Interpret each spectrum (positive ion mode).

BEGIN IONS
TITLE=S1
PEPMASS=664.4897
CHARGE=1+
286.0434 999
83.0852 509 C6H11+
81.0698 396 C6H9+
95.0868 260 C7H11+
109.0984 245
71.0871 232 C5H11+
268.2641 223 C17H34NO+
313.2745 186 C19H37O3+
299.2590 174 C18H35O3+
85.1001 169 C6H13+
254.2412 163
67.0509 132
285.2350 108
111.1153 99 C8H15+
108.8882 97
57.0709 92 C4H9+
523.4575 90
240.2315 61 C15H30NO+
END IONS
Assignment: Composition C35H71NO8P+; not identified further. Eluted at 29.8 min.

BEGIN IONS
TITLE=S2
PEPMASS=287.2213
69.0700 999 C5H9+
111.1157 509 C8H15+ (loss of C8H16O4)
55.0551 114 C4H7+
83.0843 25
END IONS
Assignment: Likely 2,2,4-Trimethyl-1,3-pentadienol diisobutyrate, CC(C)C(=O)OCC(C)(C)C(OC(=O)C(C)C)C(C)C (C16H30O4, [M+H]+). Class: Carboxylic acids and derivatives. Eluted at 27.8 min.
Candidates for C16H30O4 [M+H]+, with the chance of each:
0.85 2,2,4-Trimethyl-1,3-pentadienol diisobutyrate, CC(C)C(=O)OCC(C)(C)C(OC(=O)C(C)C)C(C)C
0.15 something else

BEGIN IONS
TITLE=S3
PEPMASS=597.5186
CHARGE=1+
115.0875 999 C5H11N2O+
116.0652 615
114.0840 436
70.0644 178 C4H8N+
141.0573 145
115.8601 45
END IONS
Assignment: Tentative composition C35H69N2O5+. A better scan would help confirm this. Eluted at 29.3 min.

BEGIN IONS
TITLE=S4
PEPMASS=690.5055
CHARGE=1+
137.1297 999
83.0845 668 C6H11+
95.0871 659 C7H11+
57.0702 631 C4H9+
81.0686 455 C6H9+
85.1001 454 C6H13+
69.0693 345 C5H9+
93.0643 340
135.1112 334
111.1181 273 C8H15+
125.1381 226
149.1391 223
268.2582 208
97.0986 200
109.0935 167
549.4740 158
99.0841 127
127.1105 127 C8H15O+
END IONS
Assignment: Composition C37H73NO8P+; not identified further. Eluted at 27.4 min.

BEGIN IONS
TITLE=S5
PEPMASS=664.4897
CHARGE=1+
95.0844 999 C7H11+
71.0845 703 C5H11+
85.1011 664 C6H13+
523.4577 447
83.0875 409
81.0672 372
67.0525 312 C5H7+
57.0712 250 C4H9+
221.2267 193 C16H29+
137.1315 149 C10H17+
111.1155 131 C8H15+
99.1186 131
442.4359 125
207.2081 109 C15H27+
268.2565 100
123.1137 80
299.2545 78 C18H35O3+
384.1428 50
END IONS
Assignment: Probably PE 30:0, C35H70NO8P, as [M+H]+. Eluted at 28.6 min.

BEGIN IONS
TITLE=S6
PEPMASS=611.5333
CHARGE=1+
115.0854 999 C5H11N2O+
70.0649 891 C4H8N+
55.0187 389 C3H3O+
69.0695 327 C5H9+
352.3040 249
116.0704 172 C5H10NO2+
114.0495 147
80.0478 145 C5H6N+
55.0559 120 C4H7+
267.0011 91
159.0690 90
351.3078 80
86.0600 73 C4H8NO+
355.0655 50
370.2078 43
97.1017 38
307.8339 34
95.0804 25
END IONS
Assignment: Ion C36H71N2O5+, likely [M+H]+ of C36H70N2O5; structure open. Class: Carboxylic acids and derivatives. A better scan would help confirm this. Eluted at 33.7 min.
Candidates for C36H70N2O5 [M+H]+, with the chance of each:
0.08 CCCCCCCCCCCCCCCC(=O)OC(CCCCCCC)CCCCCCC(=O)NC(CCCN)C(=O)O
0.05 CCCCCCCCCCCCCCCC(=O)OC(CCCCCCCCCCCC)CC(=O)NC(CCCN)C(=O)O (in silico)
0.87 something else

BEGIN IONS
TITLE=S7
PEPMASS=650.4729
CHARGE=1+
57.0689 999 C4H9+
95.0853 658 C7H11+
69.0724 399
81.0702 347 C6H9+
509.4388 309
97.1064 295
55.0571 246
67.0539 208 C5H7+
77.0360 193
85.1016 169 C6H13+
123.1165 126 C9H15+
111.1142 119
137.1278 118
109.0968 108
71.0843 97 C5H11+
119.0790 87
98.0480 79
206.9626 57
END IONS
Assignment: Tentative composition C34H69NO8P+. Eluted at 33.8 min.

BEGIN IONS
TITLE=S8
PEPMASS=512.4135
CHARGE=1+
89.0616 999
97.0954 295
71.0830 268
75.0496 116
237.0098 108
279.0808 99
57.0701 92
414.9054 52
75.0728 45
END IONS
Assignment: Tentative composition C26H58NO8+. A better scan would help confirm this. Much of the strong signal is not assigned to this ion. Eluted at 27.8 min.

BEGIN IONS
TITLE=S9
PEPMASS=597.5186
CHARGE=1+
70.0660 999 C4H8N+
115.0854 637 C5H11N2O+
352.2681 420
100.0732 308
277.2641 291 C18H33N2+
81.0710 284 C6H9+
337.2855 250 C20H37N2O2+
116.0705 199 C5H10NO2+
229.1579 189 C16H21O+
341.2653 159 C20H37O4+
341.2938 121
82.0892 109
594.7303 71
END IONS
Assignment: Tentative composition C35H69N2O5+. Class: Carboxylic acids and derivatives. Eluted at 28.9 min.
Candidates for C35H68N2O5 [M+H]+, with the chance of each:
0.14 5-amino-2-(9-decanoyloxyicosanoylamino)pentanoic acid, CCCCCCCCCCCC(CCCCCCCC(=O)NC(CCCN)C(=O)O)OC(=O)CCCCCCCCC
0.08 5-amino-2-(9-undecanoyloxynonadecanoylamino)pentanoic acid, CCCCCCCCCCC(=O)OC(CCCCCCCCCC)CCCCCCCC(=O)NC(CCCN)C(=O)O
0.06 5-amino-2-(7-icosanoyloxydecanoylamino)pentanoic acid, CCCCCCCCCCCCCCCCCCCC(=O)OC(CCC)CCCCCC(=O)NC(CCCN)C(=O)O
0.04 5-amino-2-(9-dodecanoyloxyoctadecanoylamino)pentanoic acid, CCCCCCCCCCCC(=O)OC(CCCCCCCCC)CCCCCCCC(=O)NC(CCCN)C(=O)O
0.03 CCCCCCCCCCCCC(=O)OC(CCCCCCCC)CCCCCCCC(=O)NC(CCCN)C(=O)O
0.65 something else

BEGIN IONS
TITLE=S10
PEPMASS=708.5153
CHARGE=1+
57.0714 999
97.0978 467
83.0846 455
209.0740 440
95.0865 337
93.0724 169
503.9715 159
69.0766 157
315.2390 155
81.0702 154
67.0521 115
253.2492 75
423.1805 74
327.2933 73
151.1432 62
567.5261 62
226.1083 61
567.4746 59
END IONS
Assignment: By mass alone: 95.0865 C7H11+, 83.0846 C6H11+, 81.0702 C6H9+, 57.0714 C4H9+. Formula: undetermined. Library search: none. Eluted at 33.8 min.

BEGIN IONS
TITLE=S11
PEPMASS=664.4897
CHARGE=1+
57.0702 999 C4H9+
83.0863 783 C6H11+
81.0683 715 C6H9+
95.0863 560 C7H11+
71.0871 557 C5H11+
523.4846 401
85.1019 344 C6H13+
109.0998 315 C8H13+
69.0668 253
97.0979 179
82.0690 157
137.1249 155
96.0928 135
268.2339 109
155.0095 102 C3H8O5P+
313.2799 78
211.2082 75
254.2025 57
END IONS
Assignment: Probably PE 30:0, C35H70NO8P, as [M+H]+. Eluted at 29.4 min.

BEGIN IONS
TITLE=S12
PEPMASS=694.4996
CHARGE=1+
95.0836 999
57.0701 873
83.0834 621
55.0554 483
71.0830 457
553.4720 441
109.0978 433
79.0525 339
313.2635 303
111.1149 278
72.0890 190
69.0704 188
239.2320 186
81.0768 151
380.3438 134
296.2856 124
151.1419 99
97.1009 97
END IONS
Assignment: By mass alone: 111.1149 C8H15+, 97.1009 C7H13+, 69.0704 C5H9+, 57.0701 C4H9+, 55.0554 C4H7+. Formula: undetermined. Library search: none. Eluted at 29.0 min.

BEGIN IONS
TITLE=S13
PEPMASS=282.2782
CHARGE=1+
69.0712 999 C5H9+
125.1336 988 C9H17+ (loss of C9H19NO)
135.1117 616
107.0842 503 C8H11+ (loss of C10H25NO)
55.0584 257
149.1356 130
109.1023 66 C8H13+ (loss of C10H23NO)
END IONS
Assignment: Tentative composition C18H36NO+. Eluted at 29.0 min.

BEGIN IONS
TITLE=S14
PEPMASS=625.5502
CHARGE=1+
115.0876 999 C5H11N2O+
70.0668 548 C4H8N+
159.0758 377 C6H11N2O3+
352.2692 370
110.0553 247
83.0823 182
319.3087 64 C21H39N2+
END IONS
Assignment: Tentatively CCCCCCCCCCCCCCCC(=O)OC(CCCCCCCCCCCCC)CC(=O)NC(CCCN)C(=O)O or a related isomer (C37H72N2O5, [M+H]+). A better scan would help confirm this. Eluted at 33.8 min.
Candidates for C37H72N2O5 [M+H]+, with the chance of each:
0.38 CCCCCCCCCCCCCCCC(=O)OC(CCCCCCCCCCCCC)CC(=O)NC(CCCN)C(=O)O
0.04 CCCCCCCCCCCCCCCC(=O)OC(CCCCCCCC)CCCCCCC(=O)NC(CCCN)C(=O)O
0.58 something else

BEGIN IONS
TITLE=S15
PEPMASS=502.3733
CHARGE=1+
247.1978 999
71.0845 643 C5H11+
85.1001 482 C6H13+
165.0895 400 C10H13O2+
133.0818 258
121.0634 194 C8H9O+
173.1049 171
57.0680 166 C4H9+
229.1926 152 C17H25+
89.0566 146
134.9930 80 C3H3O6+
103.0470 67
219.2046 57
291.2194 53 C15H31O5+
291.7758 49
421.1507 37
125.1338 36
END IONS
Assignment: Ion C27H52NO7+, likely [M+NH4]+ of C27H48O7; structure open. A better scan would help confirm this. Eluted at 27.5 min.
Candidates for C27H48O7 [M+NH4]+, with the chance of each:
0.38 CCCCCCCCCc1ccc(OCCOCCOCCOCCOCCOCCO)cc1
0.05 CCCCCCC(C)(C)c1ccc(OCCOCCOCCOCCOCCOCCO)cc1
0.03 CCCCCCCCCc1ccccc1OCCOCCOCCOCCOCCOCCO
0.54 something else

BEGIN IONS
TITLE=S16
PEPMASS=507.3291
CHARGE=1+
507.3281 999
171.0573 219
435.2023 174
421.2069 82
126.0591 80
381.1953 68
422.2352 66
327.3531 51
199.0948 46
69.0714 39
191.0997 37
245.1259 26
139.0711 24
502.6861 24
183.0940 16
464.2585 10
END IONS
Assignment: Composition C27H48NaO7+; not identified further. Another ion of the same compound would help confirm this. Eluted at 27.5 min.

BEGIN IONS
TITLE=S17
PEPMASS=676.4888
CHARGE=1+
95.0842 999 C7H11+
81.0700 917 C6H9+
57.0703 705 C4H9+
535.4611 641
79.0556 511 C6H7+
71.0856 475 C5H11+
83.0836 414 C6H11+
107.0859 381 C8H11+
109.0974 342
135.1201 326
139.1079 294
85.0983 281
111.1152 256 C8H15+
83.0459 241
535.5850 237
122.0938 181
294.2820 168 C19H36NO+
97.0974 127
END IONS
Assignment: Ion C36H71NO8P+, likely [M+H]+ of C36H70NO8P; structure open. Class: Glycerophospholipids. Eluted at 28.5 min.

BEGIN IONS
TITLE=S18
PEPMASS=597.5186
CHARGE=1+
115.0862 999 C5H11N2O+
121.0993 195 C9H13+
95.0939 139
69.0696 125 C5H9+
116.0640 99
324.3242 80 C21H42NO+
74.0267 59
385.1097 40
365.9174 26
351.3028 22
END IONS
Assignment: Ion C35H69N2O5+, likely [M+H]+ of C35H68N2O5; structure open. A better scan would help confirm this. Eluted at 29.7 min.
Candidates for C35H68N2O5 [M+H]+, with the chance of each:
0.17 5-amino-2-(9-decanoyloxyicosanoylamino)pentanoic acid, CCCCCCCCCCCC(CCCCCCCC(=O)NC(CCCN)C(=O)O)OC(=O)CCCCCCCCC
0.09 5-amino-2-(7-icosanoyloxydecanoylamino)pentanoic acid, CCCCCCCCCCCCCCCCCCCC(=O)OC(CCC)CCCCCC(=O)NC(CCCN)C(=O)O
0.06 5-amino-2-(9-undecanoyloxynonadecanoylamino)pentanoic acid, CCCCCCCCCCC(=O)OC(CCCCCCCCCC)CCCCCCCC(=O)NC(CCCN)C(=O)O
0.04 5-amino-2-(7-nonadecanoyloxyundecanoylamino)pentanoic acid, CCCCCCCCCCCCCCCCCCC(=O)OC(CCCC)CCCCCC(=O)NC(CCCN)C(=O)O
0.03 5-amino-2-(9-dodecanoyloxyoctadecanoylamino)pentanoic acid, CCCCCCCCCCCC(=O)OC(CCCCCCCCC)CCCCCCCC(=O)NC(CCCN)C(=O)O
0.61 something else

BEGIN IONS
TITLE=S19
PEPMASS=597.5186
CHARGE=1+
115.0852 999 C5H11N2O+
116.0719 772 C5H10NO2+
70.0649 585 C4H8N+
536.2687 318
57.0695 275 C4H9+
55.0132 266
250.2506 207 C17H32N+
277.2621 141 C18H33N2+
133.0997 91 C10H13+
69.0708 90 C5H9+
153.9939 55
222.2169 53
352.2892 44
327.2926 43
342.8843 38
290.8890 33
END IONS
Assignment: Tentatively 5-amino-2-(9-undecanoyloxynonadecanoylamino)pentanoic acid, CCCCCCCCCCC(=O)OC(CCCCCCCCCC)CCCCCCCC(=O)NC(CCCN)C(=O)O or a related isomer (C35H68N2O5, [M+H]+). Class: Carboxylic acids and derivatives. Eluted at 33.7 min.

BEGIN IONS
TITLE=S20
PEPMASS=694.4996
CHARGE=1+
57.0706 999 C4H9+
553.4729 893 C34H66O3P+ (loss of C2H7NO6)
121.1015 538 C9H13+
221.2240 403 C16H29+
95.0822 380
239.2405 350
341.2678 265 C20H37O4+
62.0641 229
71.0861 211 C5H11+
109.0945 204
155.0017 189
392.1105 168
555.6496 147
99.1267 121
286.3033 113
256.2257 111 C15H30NO2+
333.8494 71
653.9706 64
END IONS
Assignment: Tentative composition C36H73NO9P+. A better scan would help confirm this. Eluted at 28.6 min.
Candidates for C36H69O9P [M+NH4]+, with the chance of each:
0.22 CCCCCCC=CCCCCCCCCCC(=O)OC(COC(=O)CCCCCCCCCCCC)COP(=O)(O)OCCO
0.78 something else

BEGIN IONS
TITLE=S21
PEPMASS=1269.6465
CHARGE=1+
459.1310 999
376.0930 500
350.1143 395
100.0353 306
203.1352 272
744.2996 258
732.3506 249
530.1974 225
403.0927 189
477.1215 184
449.1440 158
70.0641 156 C4H8N+
300.1758 138
558.1935 136
431.1788 136
387.1387 133
169.1301 129
366.0978 126
END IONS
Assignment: Tentative composition C63H89N12O16+. Eluted at 27.4 min.
Candidates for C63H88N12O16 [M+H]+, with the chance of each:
0.38 Cactinomycin, CCC(C)C1NC(=O)C(NC(=O)c2c3nc4c(C(=O)NC5C(=O)NC(C(C)C)C(=O)N6CCCC6C(=O)N(C)CC(=O)N(C)C(C(C)C)C(=O)OC5C)ccc(C)c4oc-3c(C)c(=O)c2N)C(C)OC(=O)C(C(C)C)N(C)C(=O)CN(C)C(=O)C2CCCN2C1=O
0.04 Actinomycin Au7b, Cc1c2oc3c(C)ccc(C(=O)NC4C(O)=NC(C(C)C)C(=O)N5CCCC5C(=O)N(C)CC(=O)N(C)C(C(C)C)C(=O)OC4C)c3nc-2c(C(=O)NC2C(O)=NC(CC(C)C)C(=O)N3CCCC3C(=O)N(C)CC(=O)N(C)C(C(C)C)C(=O)OC2C)c(N)c1=O
0.58 something else

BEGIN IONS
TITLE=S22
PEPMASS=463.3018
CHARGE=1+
463.2992 999 C25H44NaO6+ precursor
69.0680 327 C5H9+
105.0642 222
95.0829 104
111.0559 34
337.9682 25
END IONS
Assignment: Tentative composition C25H44NaO6+. Another ion of the same compound would help confirm this. Eluted at 27.6 min.

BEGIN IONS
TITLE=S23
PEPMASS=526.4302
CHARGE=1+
89.0598 999
85.0977 275
57.0694 122 C4H9+
283.1572 57
END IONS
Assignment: Tentatively CCCCCCCCCCCCCOCCOCCOCCOCCOCCOCCOCCO or a related isomer (C27H56O8, [M+NH4]+). Class: Organooxygen compounds. A better scan would help confirm this. Eluted at 28.2 min.
Candidates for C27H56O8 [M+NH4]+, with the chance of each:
0.63 CCCCCCCCCCCCCOCCOCCOCCOCCOCCOCCOCCO
0.03 CC(C)CCCCCCCCCCOCCOCCOCCOCCOCCOCCOCCO
0.34 something else

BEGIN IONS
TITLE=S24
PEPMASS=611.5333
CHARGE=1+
115.0852 999 C5H11N2O+
70.0645 774 C4H8N+
133.0973 709 C5H13N2O2+
158.0785 432
147.0649 382 C6H11O4+
116.0709 364 C5H10NO2+
296.2257 320
333.2960 178 C19H41O4+
338.2658 171 C20H36NO3+
366.3075 141
149.1269 110 C6H17N2O2+
346.1910 92
198.1606 86
69.0795 83
121.1040 78
198.1096 74
305.2895 62
219.2102 45 C16H27+
END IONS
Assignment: Ion C36H71N2O5+, likely [M+H]+ of C36H70N2O5; structure open. Class: Carboxylic acids and derivatives. A better scan would help confirm this. Eluted at 29.2 min.
Candidates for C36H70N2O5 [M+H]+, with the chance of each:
0.08 CCCCCCCCCCCCCCCC(=O)OC(CCCCCCC)CCCCCCC(=O)NC(CCCN)C(=O)O
0.05 CCCCCCCCCCCCCCCC(=O)OC(CCCCCCCCCCCC)CC(=O)NC(CCCN)C(=O)O (in silico)
0.87 something else

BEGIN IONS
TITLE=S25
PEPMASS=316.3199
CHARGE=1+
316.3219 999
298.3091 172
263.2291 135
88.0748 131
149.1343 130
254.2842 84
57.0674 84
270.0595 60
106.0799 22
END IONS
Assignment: Tentative composition C19H42NO2+. Eluted at 27.8 min.

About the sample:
Source: Nocardia sp.
Mass spectrometer: 6530A Q-TOF LC/MS
Preparation in this study: Bacterial extracts at 300 ng/uL, 2 uL injection, reverse phase C18 LC, positive electrospray ionization on an Agilent 6530A Q-TOF.
Sample: strain: CC216A; latitude and longitude as deposited: 26.59 N, 102.03 W
Project: Mexican Actinobacterial Isolates
Keywords: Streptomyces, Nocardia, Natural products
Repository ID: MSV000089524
